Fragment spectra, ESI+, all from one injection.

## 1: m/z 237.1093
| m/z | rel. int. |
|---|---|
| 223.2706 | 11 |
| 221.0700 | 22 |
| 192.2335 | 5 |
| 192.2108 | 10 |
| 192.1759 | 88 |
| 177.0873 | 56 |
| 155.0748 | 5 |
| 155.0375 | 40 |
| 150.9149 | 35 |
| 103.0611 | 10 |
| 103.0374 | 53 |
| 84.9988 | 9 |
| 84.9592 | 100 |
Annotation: Tentative composition C11H18NaO4+. A better scan would help confirm this. Much of the strong signal is not assigned to this ion. Elutes at 13.9 min.

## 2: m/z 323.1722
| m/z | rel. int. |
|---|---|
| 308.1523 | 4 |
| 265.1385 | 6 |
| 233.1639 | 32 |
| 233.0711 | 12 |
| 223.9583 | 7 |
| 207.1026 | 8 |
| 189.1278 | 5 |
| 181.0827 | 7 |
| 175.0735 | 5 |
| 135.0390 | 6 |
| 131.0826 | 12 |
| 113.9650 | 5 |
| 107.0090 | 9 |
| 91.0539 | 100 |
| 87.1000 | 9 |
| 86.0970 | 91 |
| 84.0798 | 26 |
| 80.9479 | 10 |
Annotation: Low-mass fragments fit 91.0539 C7H7+, 86.0970 C5H12N+, 84.0798 C5H10N+. No formula scored well. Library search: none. Elutes at 13.7 min.

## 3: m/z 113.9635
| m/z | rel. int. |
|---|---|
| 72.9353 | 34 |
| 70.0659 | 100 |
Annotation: Likely inorganic or metal-containing ion. A better scan would help confirm this. Elutes at 13.9 min.

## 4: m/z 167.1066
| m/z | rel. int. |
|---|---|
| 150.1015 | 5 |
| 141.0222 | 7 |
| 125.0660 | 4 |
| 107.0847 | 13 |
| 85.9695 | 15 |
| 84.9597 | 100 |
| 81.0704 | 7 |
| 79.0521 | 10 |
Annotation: Tentative composition C10H15O2+. A better scan would help confirm this. Much of the strong signal is not assigned to this ion. Elutes at 13.9 min.

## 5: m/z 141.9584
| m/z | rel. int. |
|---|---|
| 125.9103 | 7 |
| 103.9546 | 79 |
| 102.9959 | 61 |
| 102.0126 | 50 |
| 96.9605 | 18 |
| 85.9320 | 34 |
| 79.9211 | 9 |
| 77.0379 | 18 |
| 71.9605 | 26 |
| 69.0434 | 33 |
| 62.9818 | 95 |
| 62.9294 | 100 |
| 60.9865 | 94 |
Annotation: Likely inorganic or metal-containing ion. Elutes at 13.7 min.

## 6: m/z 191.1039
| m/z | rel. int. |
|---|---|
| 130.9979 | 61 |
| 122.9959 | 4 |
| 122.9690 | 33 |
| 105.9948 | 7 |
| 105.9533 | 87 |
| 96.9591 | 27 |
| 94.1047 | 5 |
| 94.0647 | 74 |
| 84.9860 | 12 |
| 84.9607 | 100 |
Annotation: Tentative composition C10H16NaO2+. A better scan would help confirm this. Much of the strong signal is not assigned to this ion. Elutes at 13.5 min.

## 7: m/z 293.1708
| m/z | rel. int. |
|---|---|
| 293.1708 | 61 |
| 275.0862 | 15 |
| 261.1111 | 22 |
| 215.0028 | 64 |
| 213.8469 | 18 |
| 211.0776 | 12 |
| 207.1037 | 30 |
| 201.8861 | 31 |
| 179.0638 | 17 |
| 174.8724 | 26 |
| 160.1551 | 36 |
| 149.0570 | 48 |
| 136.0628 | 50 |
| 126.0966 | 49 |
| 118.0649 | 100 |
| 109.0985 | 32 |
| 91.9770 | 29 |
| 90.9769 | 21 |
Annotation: Low-mass fragments fit 160.1551 C6H18N5+. No formula scored well. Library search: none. Elutes at 13.7 min.

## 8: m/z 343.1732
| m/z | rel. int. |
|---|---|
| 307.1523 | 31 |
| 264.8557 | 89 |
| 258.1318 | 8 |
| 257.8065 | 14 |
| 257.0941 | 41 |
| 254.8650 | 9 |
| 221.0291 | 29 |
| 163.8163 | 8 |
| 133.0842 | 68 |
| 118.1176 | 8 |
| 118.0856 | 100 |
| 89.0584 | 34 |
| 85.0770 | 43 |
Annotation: Mass differences fit 2 H2O to 307.1523. Low-mass fragments fit 118.0856 C5H12NO2+. No formula scored well. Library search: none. Elutes at 13.9 min.

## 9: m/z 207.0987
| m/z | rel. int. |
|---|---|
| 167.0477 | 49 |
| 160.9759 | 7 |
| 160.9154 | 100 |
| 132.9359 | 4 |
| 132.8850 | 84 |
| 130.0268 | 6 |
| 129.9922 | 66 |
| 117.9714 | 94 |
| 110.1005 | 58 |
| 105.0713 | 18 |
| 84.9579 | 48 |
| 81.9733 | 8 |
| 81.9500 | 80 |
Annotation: Tentative composition C10H16NaO3+. This ion alone may not settle the call. Much of the strong signal is not assigned to this ion. Elutes at 13.8 min.

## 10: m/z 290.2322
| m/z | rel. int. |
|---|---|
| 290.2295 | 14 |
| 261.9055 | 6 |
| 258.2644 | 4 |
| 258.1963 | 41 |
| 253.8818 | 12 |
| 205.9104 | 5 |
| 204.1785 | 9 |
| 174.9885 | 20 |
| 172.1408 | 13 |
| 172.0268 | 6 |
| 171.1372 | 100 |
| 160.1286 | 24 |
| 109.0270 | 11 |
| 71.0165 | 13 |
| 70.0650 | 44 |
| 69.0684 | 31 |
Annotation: Tentative composition C15H32NO4+. Elutes at 13.5 min.

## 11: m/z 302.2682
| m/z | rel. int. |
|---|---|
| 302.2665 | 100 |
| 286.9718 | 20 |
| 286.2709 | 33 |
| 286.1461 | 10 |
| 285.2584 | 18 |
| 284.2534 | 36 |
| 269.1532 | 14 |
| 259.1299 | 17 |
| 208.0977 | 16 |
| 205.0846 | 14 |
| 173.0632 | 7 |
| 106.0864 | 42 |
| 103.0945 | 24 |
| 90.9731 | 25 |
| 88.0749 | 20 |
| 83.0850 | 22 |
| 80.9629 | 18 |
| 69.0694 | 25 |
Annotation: Tentative composition C17H36NO3+. Elutes at 13.6 min.

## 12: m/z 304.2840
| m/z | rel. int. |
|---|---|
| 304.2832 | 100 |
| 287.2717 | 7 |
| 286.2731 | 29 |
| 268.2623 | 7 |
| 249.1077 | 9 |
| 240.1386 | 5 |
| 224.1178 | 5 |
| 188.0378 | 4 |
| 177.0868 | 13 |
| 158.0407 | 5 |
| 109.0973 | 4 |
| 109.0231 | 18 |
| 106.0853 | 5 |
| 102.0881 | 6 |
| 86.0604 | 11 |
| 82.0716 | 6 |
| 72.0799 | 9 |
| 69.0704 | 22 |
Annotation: The ion is C17H38NO3+. Elutes at 13.7 min.

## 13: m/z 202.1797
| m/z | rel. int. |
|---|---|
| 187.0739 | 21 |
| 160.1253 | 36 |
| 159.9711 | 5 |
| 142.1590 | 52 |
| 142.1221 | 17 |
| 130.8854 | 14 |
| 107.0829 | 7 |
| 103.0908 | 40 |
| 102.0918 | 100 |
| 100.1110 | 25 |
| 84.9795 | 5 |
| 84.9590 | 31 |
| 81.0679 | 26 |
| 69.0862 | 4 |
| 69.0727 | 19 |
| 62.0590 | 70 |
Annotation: Tentatively 4-Hydroxy-1-(2-hydroxyethyl)-2,2,6,6-tetramethylpiperidine, CC1(C)CC(O)CC(C)(C)N1CCO (C11H23NO2, [M+H]+). Elutes at 13.8 min.
Chance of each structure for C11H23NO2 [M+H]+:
  4-Hydroxy-1-(2-hydroxyethyl)-2,2,6,6-tetramethylpiperidine, CC1(C)CC(O)CC(C)(C)N1CCO: 0.57
  N-(2-hydroxyethyl)nonanamide, CCCCCCCCC(=O)NCCO: 0.04
  none of these: 0.39
Assigned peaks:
  62.0590 C2H8NO+
  100.1110 C6H14N+
  102.0918 C5H12NO+
  142.1221 C8H16NO+
  142.1590 C9H20N+

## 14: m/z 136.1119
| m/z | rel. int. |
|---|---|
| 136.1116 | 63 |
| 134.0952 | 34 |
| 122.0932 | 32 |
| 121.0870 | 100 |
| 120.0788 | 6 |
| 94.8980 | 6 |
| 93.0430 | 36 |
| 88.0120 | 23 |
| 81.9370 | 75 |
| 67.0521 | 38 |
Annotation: Tentative composition C9H14N+. Much of the strong signal is not assigned to this ion. Elutes at 13.6 min.

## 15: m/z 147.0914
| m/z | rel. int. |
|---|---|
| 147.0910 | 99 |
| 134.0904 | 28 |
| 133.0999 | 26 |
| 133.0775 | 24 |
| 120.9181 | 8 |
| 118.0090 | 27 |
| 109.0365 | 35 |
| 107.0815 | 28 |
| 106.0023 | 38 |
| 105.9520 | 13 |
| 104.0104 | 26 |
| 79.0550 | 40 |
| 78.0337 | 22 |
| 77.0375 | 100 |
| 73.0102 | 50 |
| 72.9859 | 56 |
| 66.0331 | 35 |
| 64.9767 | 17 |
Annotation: The ion is C9H11N2+. A better scan would help confirm this. Much of the strong signal is not assigned to this ion. Elutes at 13.9 min.

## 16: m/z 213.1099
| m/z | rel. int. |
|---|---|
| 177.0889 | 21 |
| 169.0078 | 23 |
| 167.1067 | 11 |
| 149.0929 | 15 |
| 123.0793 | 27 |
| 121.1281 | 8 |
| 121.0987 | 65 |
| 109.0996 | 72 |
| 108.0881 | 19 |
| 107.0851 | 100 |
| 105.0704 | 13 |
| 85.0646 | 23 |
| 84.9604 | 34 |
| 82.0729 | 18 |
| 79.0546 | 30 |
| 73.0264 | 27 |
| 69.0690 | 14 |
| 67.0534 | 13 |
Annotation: Mass differences fit 2 H2O to 177.0889, CH2O2 + H2O to 149.0929. Low-mass fragments fit 107.0851 C8H11+, 69.0690 C5H9+, 67.0534 C5H7+. No formula scored well. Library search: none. Elutes at 13.8 min.

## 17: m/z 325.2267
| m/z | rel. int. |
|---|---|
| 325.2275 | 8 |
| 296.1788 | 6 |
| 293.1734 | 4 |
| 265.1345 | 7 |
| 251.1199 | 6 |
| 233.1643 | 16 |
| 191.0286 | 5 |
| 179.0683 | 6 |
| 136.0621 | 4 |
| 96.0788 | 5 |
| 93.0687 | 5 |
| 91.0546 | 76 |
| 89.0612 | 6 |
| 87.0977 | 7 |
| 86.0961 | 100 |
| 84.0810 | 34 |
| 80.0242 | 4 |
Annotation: Tentative composition C21H29N2O+. This spectrum alone may not be enough to confirm it. Elutes at 13.5 min.
Chance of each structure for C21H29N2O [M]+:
  Denatonium, CC[N+](CC)(CC(=O)Nc1c(C)cccc1C)Cc1ccccc1: 0.47
  none of these: 0.53
Assigned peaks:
  84.0810 C5H10N+
  86.0961 C5H12N+
  91.0546 C7H7+
  93.0687 C7H9+
  233.1643 C14H21N2O+
  325.2275 precursor

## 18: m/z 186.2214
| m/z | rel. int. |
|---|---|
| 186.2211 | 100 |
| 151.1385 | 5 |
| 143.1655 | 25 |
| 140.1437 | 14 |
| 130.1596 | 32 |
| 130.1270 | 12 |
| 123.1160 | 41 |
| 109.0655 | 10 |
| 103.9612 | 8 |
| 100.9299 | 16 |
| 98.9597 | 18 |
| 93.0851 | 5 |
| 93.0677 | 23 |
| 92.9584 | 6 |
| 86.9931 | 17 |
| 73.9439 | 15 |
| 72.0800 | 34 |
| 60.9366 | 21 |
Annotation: The ion is C12H28N+. Elutes at 13.5 min.

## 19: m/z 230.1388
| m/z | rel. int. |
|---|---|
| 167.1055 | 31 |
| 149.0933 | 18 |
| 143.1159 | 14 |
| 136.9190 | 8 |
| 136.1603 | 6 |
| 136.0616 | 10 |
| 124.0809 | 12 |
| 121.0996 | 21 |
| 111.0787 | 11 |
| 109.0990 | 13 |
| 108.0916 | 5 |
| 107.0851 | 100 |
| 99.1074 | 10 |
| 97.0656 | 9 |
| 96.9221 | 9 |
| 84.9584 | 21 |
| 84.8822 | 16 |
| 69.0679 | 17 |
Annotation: The ion is C11H20NO4+. Elutes at 13.8 min.

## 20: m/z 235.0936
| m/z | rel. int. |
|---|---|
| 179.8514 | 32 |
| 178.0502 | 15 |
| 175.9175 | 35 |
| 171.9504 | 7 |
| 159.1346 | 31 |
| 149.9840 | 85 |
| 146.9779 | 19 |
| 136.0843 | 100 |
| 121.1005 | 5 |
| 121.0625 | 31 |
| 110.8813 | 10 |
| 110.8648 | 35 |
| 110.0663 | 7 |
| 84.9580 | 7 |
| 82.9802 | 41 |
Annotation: Tentative composition C11H16NaO4+. This ion alone may not settle the call. Much of the strong signal is not assigned to this ion. Elutes at 13.8 min.

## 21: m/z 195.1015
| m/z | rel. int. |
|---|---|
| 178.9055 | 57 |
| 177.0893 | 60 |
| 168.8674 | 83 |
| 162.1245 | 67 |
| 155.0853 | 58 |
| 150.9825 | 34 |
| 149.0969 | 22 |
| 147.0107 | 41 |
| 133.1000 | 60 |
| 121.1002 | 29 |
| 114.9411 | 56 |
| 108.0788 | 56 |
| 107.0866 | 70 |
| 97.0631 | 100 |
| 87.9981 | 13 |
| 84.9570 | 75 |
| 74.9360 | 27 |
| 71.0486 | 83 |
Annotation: Tentative composition C11H15O3+. Much of the strong signal is not assigned to this ion. Elutes at 13.8 min.

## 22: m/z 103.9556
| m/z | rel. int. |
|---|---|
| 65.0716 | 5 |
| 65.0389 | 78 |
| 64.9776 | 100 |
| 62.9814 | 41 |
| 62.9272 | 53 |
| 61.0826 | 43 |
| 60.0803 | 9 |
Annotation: No formula scored well. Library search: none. Elutes at 13.8 min.

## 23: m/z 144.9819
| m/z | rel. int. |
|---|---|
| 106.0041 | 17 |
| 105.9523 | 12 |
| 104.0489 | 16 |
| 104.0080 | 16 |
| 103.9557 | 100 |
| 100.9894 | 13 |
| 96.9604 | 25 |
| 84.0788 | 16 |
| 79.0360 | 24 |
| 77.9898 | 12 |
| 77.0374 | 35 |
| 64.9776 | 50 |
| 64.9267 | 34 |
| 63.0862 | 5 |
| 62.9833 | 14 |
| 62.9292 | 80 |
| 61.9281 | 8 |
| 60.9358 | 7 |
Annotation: Likely inorganic or metal-containing ion. A better scan would help confirm this. Elutes at 13.7 min.

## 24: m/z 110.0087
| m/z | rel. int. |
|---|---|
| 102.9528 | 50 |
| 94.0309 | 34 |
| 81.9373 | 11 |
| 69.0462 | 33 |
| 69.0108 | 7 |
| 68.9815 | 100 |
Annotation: Likely inorganic or metal-containing ion. A better scan would help confirm this. Elutes at 13.8 min.

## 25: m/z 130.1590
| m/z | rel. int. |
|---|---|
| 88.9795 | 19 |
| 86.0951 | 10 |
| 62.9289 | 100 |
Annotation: Tentative composition C8H20N+. Much of the strong signal is not assigned to this ion. Elutes at 13.8 min.

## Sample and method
Organism: Homo sapiens
Mass spectrometer: 6540 Q-TOF LC/MS
Treatment: IL-12/IL-18 plus anti-CD3/CD28
Material: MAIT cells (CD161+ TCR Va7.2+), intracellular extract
Time: 16 h
Study: Metabolomics Workbench ST001653 - GNPS Mucosal-Associated-Invariant-T (MAIT) cells stimulated with IL-12/IL-12, anti-CD3/CD28 or both for 16 hours
